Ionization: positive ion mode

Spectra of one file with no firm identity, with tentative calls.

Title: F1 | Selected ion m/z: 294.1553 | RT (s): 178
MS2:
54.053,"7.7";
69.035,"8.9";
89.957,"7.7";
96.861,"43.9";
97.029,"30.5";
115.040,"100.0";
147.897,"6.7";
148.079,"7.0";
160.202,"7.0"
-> Ion formula probably C12H24NO7+. Estimated probability 0.71.

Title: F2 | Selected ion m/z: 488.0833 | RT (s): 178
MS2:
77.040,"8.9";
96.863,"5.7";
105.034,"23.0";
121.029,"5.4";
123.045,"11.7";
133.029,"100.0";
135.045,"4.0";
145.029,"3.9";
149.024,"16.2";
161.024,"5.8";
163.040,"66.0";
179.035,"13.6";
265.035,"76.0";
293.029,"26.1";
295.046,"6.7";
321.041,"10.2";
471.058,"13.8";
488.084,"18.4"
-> Precursor loses NH3 to 471.058. Tentative formulas, best first: C22H18NO12+, score 0.81. The first would be C22H14O12 as [M+NH4]+. Under C22H18NO12+: main product ions: 471.058 C22H15O12+, 265.035 C12H9O7+, 163.040 C9H7O3+, 149.024 C8H5O3+, 133.029 C8H5O2+, 105.034 C7H5O+.

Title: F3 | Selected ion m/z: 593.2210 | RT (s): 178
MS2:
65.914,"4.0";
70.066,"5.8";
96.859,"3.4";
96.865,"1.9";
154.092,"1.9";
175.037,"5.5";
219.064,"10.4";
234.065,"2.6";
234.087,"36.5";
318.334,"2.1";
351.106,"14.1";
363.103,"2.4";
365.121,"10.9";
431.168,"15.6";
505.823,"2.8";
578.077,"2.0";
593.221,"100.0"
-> Precursor loses C6H10O5 to 431.168. Fragments with one fitting formula: 70.066 C4H8N+. Commonly read as 70.066 (proline immonium), though other structures fit.

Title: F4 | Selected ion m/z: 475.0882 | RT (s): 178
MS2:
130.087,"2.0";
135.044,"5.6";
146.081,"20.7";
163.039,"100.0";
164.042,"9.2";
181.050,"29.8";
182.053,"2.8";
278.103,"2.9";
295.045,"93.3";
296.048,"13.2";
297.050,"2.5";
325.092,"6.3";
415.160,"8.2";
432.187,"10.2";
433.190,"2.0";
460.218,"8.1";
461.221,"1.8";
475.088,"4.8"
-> Peaks explained: 295.045 C13H11O8+, 181.050 C9H9O4+, 163.039 C9H7O3+, 135.044 C8H7O2+. [M+H]+ of C22H18O12; best candidate, uncertain: Chicoric acid, O=C(C=Cc1ccc(O)c(O)c1)OC(C(=O)O)C(OC(=O)C=Cc1ccc(O)c(O)c1)C(=O)O. Estimated probability 0.67.
Possible structures for C22H18O12 [M+H]+ (probability): Chicoric acid, O=C(C=Cc1ccc(O)c(O)c1)OC(C(=O)O)C(OC(=O)C=Cc1ccc(O)c(O)c1)C(=O)O (67%); none of these (33%)

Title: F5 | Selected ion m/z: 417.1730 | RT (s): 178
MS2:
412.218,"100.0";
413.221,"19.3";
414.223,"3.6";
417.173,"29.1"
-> Ion formula C17H30NaO10+; adduct and structure open. Another ion of the same compound would help confirm this. Some main peaks are unassigned, so the spectrum may be mixed.

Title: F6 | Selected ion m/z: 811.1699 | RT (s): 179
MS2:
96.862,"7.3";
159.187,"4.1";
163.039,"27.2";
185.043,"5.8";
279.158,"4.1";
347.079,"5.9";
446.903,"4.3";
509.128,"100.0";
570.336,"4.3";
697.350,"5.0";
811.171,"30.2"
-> Assigned ions: 347.079 C17H15O8+, 163.039 C9H7O3+. Tentatively O=C(C=Cc1ccc(O)c(O)c1)OCC1OC(Oc2cc(-c3oc4cc(O)cc(O)c4c(=O)c3OC3OC(CO)C(O)C(O)C3O)ccc2O)C(O)C(O)C1O or a related isomer (C36H36O20, [M+Na]+). Estimated probability 0.51.
Possible structures for C36H36O20 [M+Na]+ (probability): Madreselvin B, O=C(C=Cc1ccc(O)c(O)c1)OCC1OC(OCC2OC(Oc3c(-c4ccc(O)c(O)c4)oc4cc(O)cc(O)c4c3=O)C(O)C(O)C2O)C(O)C(O)C1O (15%); O=C(C=Cc1ccc(O)c(O)c1)OCC1OC(Oc2c(-c3ccc(O)c(O)c3)oc3cc(O)cc(O)c3c2=O)C(OC2OC(CO)C(O)C(O)C2O)C(O)C1O (6%); O=C(C=Cc1ccc(O)c(O)c1)OCC1OC(Oc2cc(-c3oc4cc(O)cc(O)c4c(=O)c3OC3OC(CO)C(O)C(O)C3O)ccc2O)C(O)C(O)C1O (6%); quercetin 3-O-[(6-O-caffeoyl-glucosyl)-(1->2)-glucoside], O=C(C=Cc1ccc(O)c(O)c1)OCC1OC(OC2C(Oc3c(-c4ccc(O)c(O)c4)oc4cc(O)cc(O)c4c3=O)OC(CO)C(O)C2O)C(O)C(O)C1O (6%); O=C(C=Cc1ccc(O)c(O)c1)OC1C(CO)OC(OC2C(Oc3c(-c4ccc(O)c(O)c4)oc4cc(O)cc(O)c4c3=O)OC(CO)C(O)C2O)C(O)C1O (5%); none of these (62%)

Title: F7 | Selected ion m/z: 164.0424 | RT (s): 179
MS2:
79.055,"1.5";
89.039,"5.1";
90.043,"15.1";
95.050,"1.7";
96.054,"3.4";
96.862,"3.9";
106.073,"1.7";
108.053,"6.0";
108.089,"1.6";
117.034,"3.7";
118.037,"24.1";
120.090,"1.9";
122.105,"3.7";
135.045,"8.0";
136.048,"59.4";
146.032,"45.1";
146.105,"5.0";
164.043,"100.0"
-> Precursor loses H2O to 146.032, CO to 136.048, CH2O2 to 118.037, C2H2O3 to 90.043. Fragments with one fitting formula: 89.039 C7H5+.

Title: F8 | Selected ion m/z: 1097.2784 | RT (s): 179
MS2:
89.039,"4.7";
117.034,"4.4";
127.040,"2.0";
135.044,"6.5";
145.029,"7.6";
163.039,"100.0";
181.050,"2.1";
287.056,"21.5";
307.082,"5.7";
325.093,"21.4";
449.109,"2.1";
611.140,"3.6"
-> Fragment formulas: 325.093 C15H17O8+, 307.082 C15H15O7+, 287.056 C15H11O6+, 163.039 C9H7O3+, 145.029 C9H5O2+, 135.044 C8H7O2+. C51H53O27+; most likely C51H52O27 as [M+H]+. No structure assigned. Estimated probability 0.87.
